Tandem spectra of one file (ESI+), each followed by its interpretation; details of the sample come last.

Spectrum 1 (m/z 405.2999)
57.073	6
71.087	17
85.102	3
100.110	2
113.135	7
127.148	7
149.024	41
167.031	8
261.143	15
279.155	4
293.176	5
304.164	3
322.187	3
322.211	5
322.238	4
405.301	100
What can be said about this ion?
Composition C25H41O4+; not identified further. A better scan would help confirm this. RT 4.3 min.

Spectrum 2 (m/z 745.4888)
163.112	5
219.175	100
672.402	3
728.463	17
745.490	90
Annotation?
[M+NH4]+ of C44H61N3O6; best candidate, uncertain: CC(C)(C)c1cc(Cn2c(=O)n(Cc3cc(C(C)(C)C)c(O)c(C(C)(C)C)c3)c(=O)n(Cc3cc(C(C)(C)C)c(O)c(C(C)(C)C)c3)c2=O)ccc1O. Class: Benzene and substituted derivatives. RT 4.2 min.
Ranked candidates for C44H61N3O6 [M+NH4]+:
  0.67 CC(C)(C)c1cc(Cn2c(=O)n(Cc3cc(C(C)(C)C)c(O)c(C(C)(C)C)c3)c(=O)n(Cc3cc(C(C)(C)C)c(O)c(C(C)(C)C)c3)c2=O)ccc1O
  0.33 something else
Fragment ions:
  m/z 163.112 C11H15O+
  m/z 219.175 C15H23O+
  m/z 728.463 C44H62N3O6+ (loss of NH3)
  m/z 745.490 C44H65N4O6+ precursor

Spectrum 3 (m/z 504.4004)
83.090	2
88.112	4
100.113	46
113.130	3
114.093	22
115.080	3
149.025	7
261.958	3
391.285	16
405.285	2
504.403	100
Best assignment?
Low-mass fragments fit 100.113 C6H14N+, 88.112 C5H14N+. RT 4.3 min.

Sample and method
Organism or sample type: Homo sapiens
Sample: material: plasma; treatment: rest; method: reversed-phase LC-MS, positive mode, QTOF; clinical group: scleroderma with PAH
Project: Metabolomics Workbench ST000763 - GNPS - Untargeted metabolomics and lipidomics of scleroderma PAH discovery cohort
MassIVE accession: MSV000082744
